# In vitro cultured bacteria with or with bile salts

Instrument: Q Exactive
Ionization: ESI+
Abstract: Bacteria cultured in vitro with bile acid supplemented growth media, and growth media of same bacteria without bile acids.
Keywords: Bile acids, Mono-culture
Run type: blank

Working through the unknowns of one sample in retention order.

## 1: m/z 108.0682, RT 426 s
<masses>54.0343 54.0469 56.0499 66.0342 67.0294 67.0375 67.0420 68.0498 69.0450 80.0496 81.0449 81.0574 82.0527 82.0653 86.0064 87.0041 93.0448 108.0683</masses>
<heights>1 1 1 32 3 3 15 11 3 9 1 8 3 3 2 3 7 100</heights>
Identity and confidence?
Neutral losses: HCN to 81.0574. Small ions: 93.0448 C5H5N2+, 80.0496 C5H6N+, 69.0450 C3H5N2+, 68.0498 C4H6N+, 67.0294 C3H3N2+, 66.0342 C4H4N+.

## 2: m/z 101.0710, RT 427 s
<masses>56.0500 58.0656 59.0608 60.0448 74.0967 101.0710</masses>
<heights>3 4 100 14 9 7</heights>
<label>"" "" "C2H7N2+ (loss of C2H2O)" "C2H6NO+ (loss of C2H3N)" "" "C4H9N2O+ (precursor)"</label>
What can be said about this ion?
Ion C4H9N2O+, likely [M+H]+ of C4H8N2O; structure open. Confidence 0.78.
Structure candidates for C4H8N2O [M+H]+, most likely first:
N-(1-aminoethenyl)acetamide, C=C(N)NC(C)=O (19%)
N-(methyliminomethyl)acetamide, CN=CNC(C)=O (7%)
other (74%)

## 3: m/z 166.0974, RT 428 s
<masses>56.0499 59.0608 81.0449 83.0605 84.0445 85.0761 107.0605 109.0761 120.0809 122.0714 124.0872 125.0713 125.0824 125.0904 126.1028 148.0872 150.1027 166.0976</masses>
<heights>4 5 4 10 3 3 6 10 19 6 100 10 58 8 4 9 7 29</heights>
<label>"" "C2H7N2+" "C4H5N2+ (loss of C4H7NO)" "C4H7N2+ (loss of C4H5NO)" "" "" "C6H7N2+ (loss of C2H5NO)" "C6H9N2+ (loss of C2H3NO)" "" "C6H8N3+ (loss of C2H4O)" "C6H10N3+ (loss of C2H2O)" "C6H9N2O+ (loss of C2H3N)" "" "" "" "C8H10N3+ (loss of H2O)" "" "C8H12N3O+ (precursor)"</label>
Identity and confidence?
Ion C8H12N3O+, likely [M+H]+ of C8H11N3O; structure open. Confidence 0.88.
Structure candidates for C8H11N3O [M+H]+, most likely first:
N-(2,5-dimethylpyrimidin-4-yl)acetamide, CC(=O)Nc1nc(C)ncc1C (in silico) (9%)
CC(=O)Nc1cnc(C)nc1C (in silico) (4%)
CC(=O)Nc1nc(C)cnc1C (in silico) (4%)
other (83%)

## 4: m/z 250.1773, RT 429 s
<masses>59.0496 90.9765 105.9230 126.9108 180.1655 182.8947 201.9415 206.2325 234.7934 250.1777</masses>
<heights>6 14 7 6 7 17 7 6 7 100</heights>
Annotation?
Best ion formula, uncertain: C13H25NNaO2+. Another ion of the same compound would help confirm this.

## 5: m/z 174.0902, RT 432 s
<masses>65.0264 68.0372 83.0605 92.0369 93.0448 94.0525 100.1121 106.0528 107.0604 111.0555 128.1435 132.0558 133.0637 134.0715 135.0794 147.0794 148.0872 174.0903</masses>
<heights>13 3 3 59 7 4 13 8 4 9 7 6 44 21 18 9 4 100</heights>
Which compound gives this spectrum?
Neutral losses: HCN to 147.0794. Small ions: 134.0715 C7H8N3+, 132.0558 C7H6N3+, 107.0604 C6H7N2+, 100.1121 C6H14N+.

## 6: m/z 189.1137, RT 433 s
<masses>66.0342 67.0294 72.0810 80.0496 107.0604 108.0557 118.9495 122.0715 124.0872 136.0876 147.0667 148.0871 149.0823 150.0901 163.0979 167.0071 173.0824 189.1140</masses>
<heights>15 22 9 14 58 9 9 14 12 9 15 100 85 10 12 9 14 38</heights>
<label>"C4H4N+" "C3H3N2+" "C4H10N+" "C5H6N+" "C6H7N2+ (loss of C4H6N2)" "C5H6N3+ (loss of C5H7N)" "" "C6H8N3+ (loss of C4H5N)" "C6H10N3+ (loss of C4H3N)" "C7H10N3+ (loss of C3H3N)" "C7H7N4+ (loss of C3H6)" "C8H10N3+ (loss of C2H3N)" "C7H9N4+ (loss of C3H4)" "" "C8H11N4+ (loss of C2H2)" "" "C9H9N4+ (loss of CH4)" "C10H13N4+ (precursor)"</label>
Annotation?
Best ion formula, uncertain: C10H13N4+. Confidence 0.69.

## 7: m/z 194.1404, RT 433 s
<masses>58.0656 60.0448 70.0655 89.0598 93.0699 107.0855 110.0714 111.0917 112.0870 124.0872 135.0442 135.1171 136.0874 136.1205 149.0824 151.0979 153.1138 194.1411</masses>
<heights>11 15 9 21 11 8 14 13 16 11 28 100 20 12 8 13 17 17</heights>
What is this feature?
Best ion formula, uncertain: C9H16N5+. A better scan would help confirm this.

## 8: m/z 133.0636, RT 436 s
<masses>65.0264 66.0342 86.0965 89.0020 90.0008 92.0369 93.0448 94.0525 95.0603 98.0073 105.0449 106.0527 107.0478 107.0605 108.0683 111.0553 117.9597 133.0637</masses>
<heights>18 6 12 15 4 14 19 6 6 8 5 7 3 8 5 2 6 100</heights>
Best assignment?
Neutral losses: HCN to 106.0527. Small ions: 105.0449 C6H5N2+, 93.0448 C5H5N2+, 86.0965 C5H12N+, 66.0342 C4H4N+. Possible markers: 86.0965 (leucine or isoleucine immonium).

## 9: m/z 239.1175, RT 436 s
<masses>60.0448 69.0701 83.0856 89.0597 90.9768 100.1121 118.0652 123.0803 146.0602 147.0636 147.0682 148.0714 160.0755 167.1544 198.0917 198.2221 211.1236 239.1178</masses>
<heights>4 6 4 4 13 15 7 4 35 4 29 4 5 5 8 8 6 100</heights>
<label>"C2H6NO+" "C5H9+" "" "" "" "" "C8H8N+" "C8H11O+" "C9H8NO+ (loss of C6H7N)" "" "C9H9NO+•" "" "C10H10NO+ (loss of C5H5N)" "" "C13H12NO+ (loss of C2H3N)" "" "C14H15N2+ (loss of CO)" "C15H15N2O+ (precursor)"</label>
Identity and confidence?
Ion C15H15N2O+, likely [M+H]+ of C15H14N2O; structure open. A better scan would help confirm this. Confidence 0.70.

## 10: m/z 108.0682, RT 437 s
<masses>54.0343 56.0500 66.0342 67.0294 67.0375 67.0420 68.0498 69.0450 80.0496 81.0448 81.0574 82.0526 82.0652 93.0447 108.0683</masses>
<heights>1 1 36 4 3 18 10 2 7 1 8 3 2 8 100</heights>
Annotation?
Neutral losses: HCN to 81.0574. Small ions: 93.0447 C5H5N2+, 80.0496 C5H6N+, 69.0450 C3H5N2+, 68.0498 C4H6N+, 67.0294 C3H3N2+, 66.0342 C4H4N+.

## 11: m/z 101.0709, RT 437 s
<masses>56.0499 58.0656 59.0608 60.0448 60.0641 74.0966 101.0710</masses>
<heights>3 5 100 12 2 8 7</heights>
<label>"" "C3H8N+ (loss of HNCO)" "C2H7N2+ (loss of C2H2O)" "C2H6NO+ (loss of C2H3N)" "" "" "C4H9N2O+ (precursor)"</label>
What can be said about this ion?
Ion C4H9N2O+, likely [M+H]+ of C4H8N2O; structure open. Confidence 0.80.

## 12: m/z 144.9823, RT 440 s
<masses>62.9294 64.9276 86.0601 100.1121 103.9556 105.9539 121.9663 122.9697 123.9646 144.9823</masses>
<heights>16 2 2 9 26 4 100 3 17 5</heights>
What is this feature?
Reads as inorganic or metal-containing ion. Confidence 0.80.

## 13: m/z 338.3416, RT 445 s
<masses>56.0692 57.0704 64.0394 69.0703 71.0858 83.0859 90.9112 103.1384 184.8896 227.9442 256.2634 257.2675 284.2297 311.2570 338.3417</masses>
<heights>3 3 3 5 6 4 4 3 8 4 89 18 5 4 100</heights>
<label>"" "" "" "C5H9+" "C5H11+" "C6H11+" "" "" "" "" "C16H34NO+ (loss of C6H10)" "" "" "" "C22H44NO+ (precursor)"</label>
Which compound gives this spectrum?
Ion C22H44NO+, likely [M+H]+ of C22H43NO; structure open. A better scan would help confirm this. Confidence 0.72.
Structure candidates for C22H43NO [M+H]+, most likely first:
N-cyclohexylhexadecanamide, CCCCCCCCCCCCCCCC(=O)NC1CCCCC1 (17%)
other (83%)

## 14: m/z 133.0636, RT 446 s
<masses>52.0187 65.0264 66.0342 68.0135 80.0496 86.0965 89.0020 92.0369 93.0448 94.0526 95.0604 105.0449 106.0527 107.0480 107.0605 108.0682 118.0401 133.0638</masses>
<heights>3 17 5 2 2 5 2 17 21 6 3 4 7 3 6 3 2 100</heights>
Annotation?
Neutral losses: HCN to 106.0527. Small ions: 118.0401 C6H4N3+, 105.0449 C6H5N2+, 93.0448 C5H5N2+, 86.0965 C5H12N+, 66.0342 C4H4N+. Possible markers: 86.0965 (leucine or isoleucine immonium).

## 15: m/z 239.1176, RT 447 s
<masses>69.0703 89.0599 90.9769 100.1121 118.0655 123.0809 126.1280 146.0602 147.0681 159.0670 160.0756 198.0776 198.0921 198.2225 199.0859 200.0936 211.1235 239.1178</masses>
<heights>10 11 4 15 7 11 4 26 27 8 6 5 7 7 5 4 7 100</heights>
<label>"C5H9+" "" "" "" "C8H8N+" "C8H11O+" "" "C9H8NO+ (loss of C6H7N)" "C9H9NO+•" "" "C10H10NO+ (loss of C5H5N)" "" "C13H12NO+ (loss of C2H3N)" "" "C12H11N2O+ (loss of C3H4)" "" "C14H15N2+ (loss of CO)" "C15H15N2O+ (precursor)"</label>
Best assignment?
Best ion formula, uncertain: C15H15N2O+. A better scan would help confirm this. Confidence 0.89.

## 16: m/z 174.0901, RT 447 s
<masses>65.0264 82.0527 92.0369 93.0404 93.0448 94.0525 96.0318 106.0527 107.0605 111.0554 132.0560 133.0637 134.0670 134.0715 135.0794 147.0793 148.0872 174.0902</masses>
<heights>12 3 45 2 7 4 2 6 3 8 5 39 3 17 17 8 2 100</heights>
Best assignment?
Neutral losses: HCN to 147.0793. Small ions: 134.0715 C7H8N3+, 132.0560 C7H6N3+, 107.0605 C6H7N2+.

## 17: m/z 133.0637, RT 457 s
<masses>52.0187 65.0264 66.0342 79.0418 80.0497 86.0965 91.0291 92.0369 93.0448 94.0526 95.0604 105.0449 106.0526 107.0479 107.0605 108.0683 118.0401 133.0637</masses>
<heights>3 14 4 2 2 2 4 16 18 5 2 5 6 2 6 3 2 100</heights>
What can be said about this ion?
Neutral losses: HCN to 106.0526. Small ions: 118.0401 C6H4N3+, 105.0449 C6H5N2+, 93.0448 C5H5N2+, 91.0291 C5H3N2+, 86.0965 C5H12N+, 66.0342 C4H4N+.

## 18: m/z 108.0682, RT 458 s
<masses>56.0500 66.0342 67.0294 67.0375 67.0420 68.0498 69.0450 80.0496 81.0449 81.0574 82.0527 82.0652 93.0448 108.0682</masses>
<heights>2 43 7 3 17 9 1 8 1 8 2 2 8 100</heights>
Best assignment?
Neutral losses: HCN to 81.0574. Small ions: 93.0448 C5H5N2+, 80.0496 C5H6N+, 68.0498 C4H6N+, 67.0294 C3H3N2+, 66.0342 C4H4N+.

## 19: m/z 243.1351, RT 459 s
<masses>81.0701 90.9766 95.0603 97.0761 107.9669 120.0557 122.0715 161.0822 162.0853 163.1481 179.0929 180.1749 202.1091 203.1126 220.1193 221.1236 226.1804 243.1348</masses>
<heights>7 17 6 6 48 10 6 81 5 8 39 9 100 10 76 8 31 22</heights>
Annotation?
Ion formula C12H15N6+; adduct and structure open. Another ion of the same compound would help confirm this.

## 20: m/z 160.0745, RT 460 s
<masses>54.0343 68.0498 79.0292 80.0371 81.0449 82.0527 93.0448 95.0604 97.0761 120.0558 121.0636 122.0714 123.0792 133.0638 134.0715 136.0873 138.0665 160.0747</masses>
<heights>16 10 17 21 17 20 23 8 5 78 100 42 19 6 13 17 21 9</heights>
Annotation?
Small ions: 120.0558 C6H6N3+, 97.0761 C5H9N2+, 93.0448 C5H5N2+, 68.0498 C4H6N+, 54.0343 C3H4N+.

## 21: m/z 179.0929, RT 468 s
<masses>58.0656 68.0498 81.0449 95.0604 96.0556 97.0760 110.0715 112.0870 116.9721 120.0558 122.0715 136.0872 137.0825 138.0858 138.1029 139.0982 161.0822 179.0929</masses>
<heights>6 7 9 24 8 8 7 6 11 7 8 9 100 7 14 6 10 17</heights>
<label>"C3H8N+" "C4H6N+" "C4H5N2+ (loss of C4H6N2O)" "C5H7N2+ (loss of C3H4N2O)" "C4H6N3+ (loss of C4H5NO)" "C5H9N2+ (loss of C3H2N2O)" "C5H8N3+ (loss of C3H3NO)" "C5H10N3+ (loss of C3HNO)" "" "C6H6N3+ (loss of C2H5NO)" "C6H8N3+ (loss of C2H3NO)" "C7H10N3+ (loss of HNCO)" "C6H9N4+ (loss of C2H2O)" "" "" "" "C8H9N4+ (loss of H2O)" "C8H11N4O+ (precursor)"</label>
Annotation?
Ion C8H11N4O+, likely [M+H]+ of C8H10N4O; structure open. Confidence 0.84.

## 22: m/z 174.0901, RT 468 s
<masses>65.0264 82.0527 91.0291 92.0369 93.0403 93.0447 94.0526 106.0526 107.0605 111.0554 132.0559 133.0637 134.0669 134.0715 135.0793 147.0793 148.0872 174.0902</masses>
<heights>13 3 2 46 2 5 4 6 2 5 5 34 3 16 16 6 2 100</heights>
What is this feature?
Neutral losses: HCN to 147.0793. Small ions: 134.0715 C7H8N3+, 132.0559 C7H6N3+.

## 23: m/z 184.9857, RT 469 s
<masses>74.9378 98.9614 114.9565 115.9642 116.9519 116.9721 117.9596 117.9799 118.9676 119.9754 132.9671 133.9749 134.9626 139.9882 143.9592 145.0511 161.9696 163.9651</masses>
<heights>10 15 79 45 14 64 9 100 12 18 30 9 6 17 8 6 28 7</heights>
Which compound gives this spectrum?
Reads as inorganic or metal-containing ion. Confidence 0.80.

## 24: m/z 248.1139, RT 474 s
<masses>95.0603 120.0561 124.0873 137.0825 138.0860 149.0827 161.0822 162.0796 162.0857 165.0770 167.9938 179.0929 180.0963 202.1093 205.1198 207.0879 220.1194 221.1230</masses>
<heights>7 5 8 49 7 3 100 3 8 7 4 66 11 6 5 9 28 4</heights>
<label>"C5H7N2+" "C6H6N3+" "C6H10N3+" "C6H9N4+" "" "" "C8H9N4+ (loss of C3H5NO2)" "" "" "C7H9N4O+ (loss of C4H5NO)" "" "C8H11N4O+ (loss of C3H3NO)" "" "C10H12N5+ (loss of CH2O2)" "" "C9H11N4O2+ (loss of C2H3N)" "C10H14N5O+ (loss of CO)" ""</label>
Identity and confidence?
Best ion formula, uncertain: C11H14N5O2+. Confidence 0.61.

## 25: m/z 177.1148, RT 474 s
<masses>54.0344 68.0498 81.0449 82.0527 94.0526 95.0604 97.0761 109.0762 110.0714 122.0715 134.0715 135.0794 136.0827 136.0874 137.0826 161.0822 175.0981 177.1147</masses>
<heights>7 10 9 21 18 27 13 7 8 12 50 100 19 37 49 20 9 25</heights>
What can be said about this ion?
Small ions: 161.0822 C8H9N4+, 137.0826 C6H9N4+, 136.0874 C7H10N3+, 134.0715 C7H8N3+, 122.0715 C6H8N3+, 110.0714 C5H8N3+, 109.0762 C6H9N2+, 97.0761 C5H9N2+, 95.0604 C5H7N2+, 81.0449 C4H5N2+, 68.0498 C4H6N+, 54.0344 C3H4N+.
